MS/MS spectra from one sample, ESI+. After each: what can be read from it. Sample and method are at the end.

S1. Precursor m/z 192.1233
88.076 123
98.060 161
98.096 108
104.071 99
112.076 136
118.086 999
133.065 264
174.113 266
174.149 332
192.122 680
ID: Likely formula C8H17NO4 ([M+H]+, ion C8H18NO4+). Confidence 0.88. Observed at 39 s.
Peaks:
m/z 88.076 C4H10NO+ (C4H8O3 lost)
m/z 98.060 C5H8NO+ (C3H10O3 lost)
m/z 98.096 C6H12N+ (C2H6O4 lost)
m/z 104.071 C4H10NO2+ (C4H8O2 lost)
m/z 112.076 C6H10NO+ (C2H8O3 lost)
m/z 118.086 C5H12NO2+ (C3H6O2 lost)
m/z 174.113 C8H16NO3+ (H2O lost)
m/z 192.122 C8H18NO4+ precursor

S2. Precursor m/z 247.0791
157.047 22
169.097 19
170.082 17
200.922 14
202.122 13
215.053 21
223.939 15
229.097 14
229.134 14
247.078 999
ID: Best ion formula, uncertain: C8H16NaO7+. A better scan would help confirm this. Observed at 40 s.

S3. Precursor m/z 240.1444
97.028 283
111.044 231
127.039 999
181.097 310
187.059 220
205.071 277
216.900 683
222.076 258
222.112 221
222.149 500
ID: Best ion formula, uncertain: C9H22NO6+. Another ion of the same compound would help confirm this. Observed at 43 s.

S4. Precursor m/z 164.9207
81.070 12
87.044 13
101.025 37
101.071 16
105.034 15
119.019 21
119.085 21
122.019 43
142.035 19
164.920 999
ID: No formula scored well. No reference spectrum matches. Observed at 43 s.

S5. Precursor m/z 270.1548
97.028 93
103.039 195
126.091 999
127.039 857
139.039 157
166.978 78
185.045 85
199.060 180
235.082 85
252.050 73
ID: No formula scored well. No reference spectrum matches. Observed at 47 s.

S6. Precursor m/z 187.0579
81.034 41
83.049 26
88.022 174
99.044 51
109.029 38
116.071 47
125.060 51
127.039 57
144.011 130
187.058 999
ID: Best ion formula, uncertain: C6H12NaO5+. A better scan would help confirm this. Observed at 51 s.

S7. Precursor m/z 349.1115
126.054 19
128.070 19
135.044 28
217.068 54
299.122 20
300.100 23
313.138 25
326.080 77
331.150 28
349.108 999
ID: Mass differences fit C5H8O4 to 217.068. No formula scored well. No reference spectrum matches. Observed at 52 s.

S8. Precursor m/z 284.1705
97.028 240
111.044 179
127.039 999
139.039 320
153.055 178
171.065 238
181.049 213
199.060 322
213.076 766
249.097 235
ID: No formula scored well. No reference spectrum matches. Observed at 53 s.

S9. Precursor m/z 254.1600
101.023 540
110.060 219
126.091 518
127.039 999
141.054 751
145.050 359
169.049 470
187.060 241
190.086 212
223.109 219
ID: Best ion formula, uncertain: C10H24NO6+. Confidence 0.54. Observed at 54 s.
Peaks:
m/z 101.023 C4H5O3+ (C6H19NO3 lost)
m/z 110.060 C6H8NO+ (C4H16O5 lost)
m/z 126.091 C7H12NO+ (C3H12O5 lost)
m/z 127.039 C6H7O3+ (C4H17NO3 lost)
m/z 141.054 C7H9O3+ (C3H15NO3 lost)
Ranked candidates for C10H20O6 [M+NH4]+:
Butyl-a-glucopyranoside, CCCCOC1OC(CO)C(O)C(O)C1O (0.10)
2-(hydroxymethyl)-6-(2-methylpropoxy)oxane-3,4,5-triol, CC(C)COC1OC(CO)C(O)C(O)C1O (0.04)
other (0.86)

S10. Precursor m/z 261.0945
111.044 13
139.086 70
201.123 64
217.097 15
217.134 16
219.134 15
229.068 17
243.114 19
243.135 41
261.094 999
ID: Mass differences fit CH4O to 229.068. No formula scored well. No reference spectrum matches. Observed at 57 s.

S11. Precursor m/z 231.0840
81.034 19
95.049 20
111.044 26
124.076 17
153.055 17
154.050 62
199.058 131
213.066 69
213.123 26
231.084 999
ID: Likely formula C8H16O6 ([M+Na]+, ion C8H16NaO6+). Confidence 0.88. Observed at 58 s.
Peaks:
m/z 81.034 C5H5O+ (C3H11NaO5 lost)
m/z 95.049 C6H7O+ (C2H9NaO5 lost)
m/z 111.044 C6H7O2+ (C2H9NaO4 lost)
m/z 153.055 C8H9O3+ (H7NaO3 lost)
m/z 199.058 C7H12NaO5+ (CH4O lost)
m/z 231.084 C8H16NaO6+ precursor

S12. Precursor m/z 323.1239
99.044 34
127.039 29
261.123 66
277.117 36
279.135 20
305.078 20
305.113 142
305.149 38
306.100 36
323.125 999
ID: Ion formula C15H19N2O6+; adduct and structure open. A better scan would help confirm this. Confidence 0.95. Observed at 60 s.
Peaks:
m/z 99.044 C5H7O2+
m/z 127.039 C6H7O3+ (C9H12N2O3 lost)
m/z 261.123 C14H17N2O3+ (CH2O3 lost)
m/z 277.117 C14H17N2O4+ (CH2O2 lost)
m/z 279.135 C14H19N2O4+ (CO2 lost)
m/z 305.113 C15H17N2O5+ (H2O lost)
m/z 323.125 C15H19N2O6+ precursor

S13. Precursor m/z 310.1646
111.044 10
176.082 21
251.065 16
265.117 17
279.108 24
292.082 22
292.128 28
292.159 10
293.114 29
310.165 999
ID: Best ion formula, uncertain: C16H24NO5+. Another ion of the same compound would help confirm this. Observed at 63 s.

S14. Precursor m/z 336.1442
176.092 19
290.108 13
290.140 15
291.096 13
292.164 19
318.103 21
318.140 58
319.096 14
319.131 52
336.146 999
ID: No formula scored well. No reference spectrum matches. Observed at 63 s.

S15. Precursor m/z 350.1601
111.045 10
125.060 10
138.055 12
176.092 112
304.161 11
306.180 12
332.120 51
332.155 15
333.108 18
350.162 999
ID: Best ion formula, uncertain: C18H24NO6+. Another ion of the same compound would help confirm this. Confidence 0.71. Observed at 67 s.
Peaks:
m/z 111.045 C6H7O2+
m/z 125.060 C7H9O2+
m/z 138.055 C7H8NO2+
m/z 176.092 C7H14NO4+ (C11H10O2 lost)
m/z 350.162 C18H24NO6+ precursor

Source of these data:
Source given for the study: environmental samples
Acquired on: Q Exactive
This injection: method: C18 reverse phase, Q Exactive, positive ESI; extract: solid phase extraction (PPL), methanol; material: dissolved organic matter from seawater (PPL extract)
Project: Lab ETNP 2017 and 2018
MassIVE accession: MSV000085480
